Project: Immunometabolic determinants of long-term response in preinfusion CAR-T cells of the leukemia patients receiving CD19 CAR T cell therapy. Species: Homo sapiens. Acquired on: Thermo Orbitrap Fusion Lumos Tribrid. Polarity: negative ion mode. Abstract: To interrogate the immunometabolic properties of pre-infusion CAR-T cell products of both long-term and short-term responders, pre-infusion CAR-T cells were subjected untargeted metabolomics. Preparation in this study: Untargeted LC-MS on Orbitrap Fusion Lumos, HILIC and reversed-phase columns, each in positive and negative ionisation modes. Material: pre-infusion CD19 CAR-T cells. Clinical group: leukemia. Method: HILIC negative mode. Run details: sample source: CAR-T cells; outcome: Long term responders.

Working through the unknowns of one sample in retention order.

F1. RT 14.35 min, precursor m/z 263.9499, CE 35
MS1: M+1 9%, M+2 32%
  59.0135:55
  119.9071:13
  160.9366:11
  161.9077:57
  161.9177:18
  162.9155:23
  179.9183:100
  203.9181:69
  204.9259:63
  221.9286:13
Likely inorganic or metal-containing ion.

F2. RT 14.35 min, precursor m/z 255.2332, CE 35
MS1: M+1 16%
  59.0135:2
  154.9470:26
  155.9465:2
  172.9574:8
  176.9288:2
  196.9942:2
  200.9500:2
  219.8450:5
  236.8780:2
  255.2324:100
Composition C16H31O2-; not identified further.

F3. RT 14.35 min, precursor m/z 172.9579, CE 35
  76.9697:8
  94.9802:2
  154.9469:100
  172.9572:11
Likely inorganic or metal-containing ion.

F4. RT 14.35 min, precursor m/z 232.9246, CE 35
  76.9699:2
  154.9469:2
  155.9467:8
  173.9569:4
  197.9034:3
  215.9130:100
Likely inorganic or metal-containing ion.

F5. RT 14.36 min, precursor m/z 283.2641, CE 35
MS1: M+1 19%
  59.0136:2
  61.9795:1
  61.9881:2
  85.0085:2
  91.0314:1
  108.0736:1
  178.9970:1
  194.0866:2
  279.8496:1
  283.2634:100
Ion formula probably C18H35O2-.

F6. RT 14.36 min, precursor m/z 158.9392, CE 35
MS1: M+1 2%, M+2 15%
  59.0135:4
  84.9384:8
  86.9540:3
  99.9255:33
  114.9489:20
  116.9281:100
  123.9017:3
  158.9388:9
Likely inorganic or metal-containing ion.

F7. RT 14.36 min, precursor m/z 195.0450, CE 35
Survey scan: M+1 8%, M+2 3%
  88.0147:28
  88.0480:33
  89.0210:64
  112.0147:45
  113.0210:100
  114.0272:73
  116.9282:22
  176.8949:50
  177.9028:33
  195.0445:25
Ion formula probably C5H11N2O4S-. The call may need more than this one scan. Much of the strong signal is not assigned to this ion.

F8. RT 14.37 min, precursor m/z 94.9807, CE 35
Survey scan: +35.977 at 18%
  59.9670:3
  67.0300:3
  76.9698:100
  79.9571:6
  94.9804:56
Likely inorganic or metal-containing ion.

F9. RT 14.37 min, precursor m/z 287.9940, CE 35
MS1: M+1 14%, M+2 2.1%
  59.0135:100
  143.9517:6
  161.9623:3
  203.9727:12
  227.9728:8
Fragments with one fitting formula: 59.0135 C2H3O2-. Ranked ion formulas (unconfirmed): C8H8N3O5P2- (96% of fragment height); C8H6N3O7S- (96% of fragment height).

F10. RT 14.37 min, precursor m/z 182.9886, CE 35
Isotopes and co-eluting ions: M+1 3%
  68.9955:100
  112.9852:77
Composition C3HF6O2-; not identified further. Likely class: Organooxygen compounds. A better scan would help confirm this.
Peak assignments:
- 68.9955: CF3-
- 112.9852: C2F3O2- loss of CHF3

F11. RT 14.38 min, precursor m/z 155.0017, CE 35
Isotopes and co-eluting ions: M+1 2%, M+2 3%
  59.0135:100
Ion formula probably C3H7O5S-. The call may need more than this one scan.
Peak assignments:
- 59.0135: C2H3O2- loss of CH4O3S
Structure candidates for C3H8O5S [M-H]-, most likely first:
- 45% LLQ, O=S(=O)(O)CC(O)CO
- 3% 2,2-dihydroxypropane-1-sulfonic acid, CC(O)(O)CS(=O)(=O)O
- 52% not listed

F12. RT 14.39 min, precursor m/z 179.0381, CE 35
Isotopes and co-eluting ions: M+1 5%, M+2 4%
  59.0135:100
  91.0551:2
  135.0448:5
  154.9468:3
Ion formula probably C6H11O4S-.
Peak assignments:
- 59.0135: C2H3O2-

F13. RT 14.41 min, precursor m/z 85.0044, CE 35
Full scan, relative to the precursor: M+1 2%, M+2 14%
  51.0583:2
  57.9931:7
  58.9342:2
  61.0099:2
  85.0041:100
C2HN2O2-; most likely C2H2N2O2 as [M-H]-. No structure assigned.
Peak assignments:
- 57.9931: CNO2- loss of HCN
- 85.0041: C2HN2O2- precursor
Structure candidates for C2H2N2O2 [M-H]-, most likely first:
- 26% 1-cyano-N-hydroxyformamide, N#CC(=O)NO
- 74% not listed

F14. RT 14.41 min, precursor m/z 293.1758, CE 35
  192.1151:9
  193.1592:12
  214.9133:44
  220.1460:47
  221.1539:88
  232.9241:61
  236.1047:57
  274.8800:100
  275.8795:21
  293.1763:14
C17H25O4-; most likely C17H26O4 as [M-H]-. No structure assigned. The spectrum may be mixed.

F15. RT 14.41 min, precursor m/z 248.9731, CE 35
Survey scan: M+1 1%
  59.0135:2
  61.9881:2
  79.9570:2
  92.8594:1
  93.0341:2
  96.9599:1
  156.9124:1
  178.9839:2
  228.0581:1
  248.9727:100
Likely inorganic or metal-containing ion. A better scan would help confirm this.

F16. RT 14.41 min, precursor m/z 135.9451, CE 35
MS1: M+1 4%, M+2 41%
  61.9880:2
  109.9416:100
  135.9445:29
Likely inorganic or metal-containing ion. A better scan would help confirm this.

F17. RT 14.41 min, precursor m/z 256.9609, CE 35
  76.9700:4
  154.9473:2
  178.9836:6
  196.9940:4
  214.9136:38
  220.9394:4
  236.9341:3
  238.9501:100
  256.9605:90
Likely inorganic or metal-containing ion.

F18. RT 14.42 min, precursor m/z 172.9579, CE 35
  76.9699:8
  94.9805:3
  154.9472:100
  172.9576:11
Likely inorganic or metal-containing ion.

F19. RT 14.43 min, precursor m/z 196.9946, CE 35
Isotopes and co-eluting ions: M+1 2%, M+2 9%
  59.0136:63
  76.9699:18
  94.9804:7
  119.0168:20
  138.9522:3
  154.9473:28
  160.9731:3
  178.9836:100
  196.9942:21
Mass differences fit H2O to 178.9836, C3H6 to 154.9473. Ranked ion formulas (unconfirmed): C5H9O4S2- (87% of fragment height). The first would be C5H10O4S2 as [M-H]-. If C5H9O4S2-: peaks explained: 178.9836 C5H7O3S2-, 154.9473 C2H3O4S2-, 119.0168 C4H7O2S-, 94.9804 CH3O3S-, 76.9699 CHO2S-, 59.0136 C2H3O2-.

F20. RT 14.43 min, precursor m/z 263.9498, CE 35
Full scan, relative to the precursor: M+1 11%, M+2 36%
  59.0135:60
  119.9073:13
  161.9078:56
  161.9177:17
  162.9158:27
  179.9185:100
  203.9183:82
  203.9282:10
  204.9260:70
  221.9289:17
Likely inorganic or metal-containing ion.

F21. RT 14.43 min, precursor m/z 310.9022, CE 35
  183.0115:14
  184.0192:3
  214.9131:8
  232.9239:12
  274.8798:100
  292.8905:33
Mass differences fit H2O to 292.8905, 2 H2O to 274.8798.

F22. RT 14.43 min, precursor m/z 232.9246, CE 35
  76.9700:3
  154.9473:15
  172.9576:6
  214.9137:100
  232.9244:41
Likely inorganic or metal-containing ion.

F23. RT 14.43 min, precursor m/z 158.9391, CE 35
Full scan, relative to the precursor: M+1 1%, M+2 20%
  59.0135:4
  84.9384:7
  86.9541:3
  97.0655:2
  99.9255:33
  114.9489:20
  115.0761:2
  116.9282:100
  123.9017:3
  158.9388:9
Likely inorganic or metal-containing ion.

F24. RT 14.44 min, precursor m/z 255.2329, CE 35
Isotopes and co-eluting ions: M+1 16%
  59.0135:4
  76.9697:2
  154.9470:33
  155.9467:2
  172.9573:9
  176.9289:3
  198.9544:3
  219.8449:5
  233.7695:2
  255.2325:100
Composition C16H31O2-; not identified further.

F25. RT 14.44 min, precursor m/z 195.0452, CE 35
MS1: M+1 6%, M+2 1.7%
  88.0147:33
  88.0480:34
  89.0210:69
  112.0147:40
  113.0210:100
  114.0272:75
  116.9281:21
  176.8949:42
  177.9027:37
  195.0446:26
Ion formula probably C5H11N2O4S-. The call may need more than this one scan. Much of the strong signal is not assigned to this ion.

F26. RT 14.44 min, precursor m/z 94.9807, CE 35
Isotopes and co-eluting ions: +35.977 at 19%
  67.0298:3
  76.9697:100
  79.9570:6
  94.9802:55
Likely inorganic or metal-containing ion.

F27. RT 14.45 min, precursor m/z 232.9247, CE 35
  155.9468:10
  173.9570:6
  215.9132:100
Likely inorganic or metal-containing ion.

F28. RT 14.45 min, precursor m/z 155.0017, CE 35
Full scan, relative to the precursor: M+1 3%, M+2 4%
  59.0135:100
Ion formula probably C3H7O5S-. The call may need more than this one scan.
Peak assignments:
- 59.0135: C2H3O2- loss of CH4O3S
Structure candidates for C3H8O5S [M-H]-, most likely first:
- 45% LLQ, O=S(=O)(O)CC(O)CO
- 3% 2,2-dihydroxypropane-1-sulfonic acid, CC(O)(O)CS(=O)(=O)O
- 52% not listed

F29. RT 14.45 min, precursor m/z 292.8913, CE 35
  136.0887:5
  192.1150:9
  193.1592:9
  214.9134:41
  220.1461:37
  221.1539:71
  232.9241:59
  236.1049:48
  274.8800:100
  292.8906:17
Likely inorganic or metal-containing ion. A better scan would help confirm this. The spectrum may be mixed.

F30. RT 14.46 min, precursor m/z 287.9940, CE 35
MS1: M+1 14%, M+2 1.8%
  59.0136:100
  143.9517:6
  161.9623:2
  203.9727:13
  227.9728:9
Fragments with one fitting formula: 59.0136 C2H3O2-. Ranked ion formulas (unconfirmed): C8H8N3O5P2- (96% of fragment height).

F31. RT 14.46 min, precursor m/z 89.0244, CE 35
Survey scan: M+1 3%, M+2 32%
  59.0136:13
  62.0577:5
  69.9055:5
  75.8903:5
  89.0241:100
C3H5O3-; most likely C3H6O3 as [M-H]-. No structure assigned.

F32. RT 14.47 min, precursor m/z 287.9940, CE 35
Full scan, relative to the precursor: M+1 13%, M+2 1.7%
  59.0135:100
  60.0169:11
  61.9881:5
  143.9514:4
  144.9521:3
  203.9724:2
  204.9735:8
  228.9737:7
Fragments with one fitting formula: 59.0135 C2H3O2-. Ranked ion formulas (unconfirmed): C8H8N3O5P2- (53% of fragment height).

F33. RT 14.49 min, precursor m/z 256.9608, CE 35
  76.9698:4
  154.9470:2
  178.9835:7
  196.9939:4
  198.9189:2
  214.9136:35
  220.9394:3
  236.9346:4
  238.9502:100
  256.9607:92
Likely inorganic or metal-containing ion.

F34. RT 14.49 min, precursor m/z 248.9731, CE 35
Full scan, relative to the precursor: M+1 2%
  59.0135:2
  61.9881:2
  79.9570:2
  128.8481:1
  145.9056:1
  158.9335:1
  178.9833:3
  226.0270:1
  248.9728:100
Likely inorganic or metal-containing ion. A better scan would help confirm this.
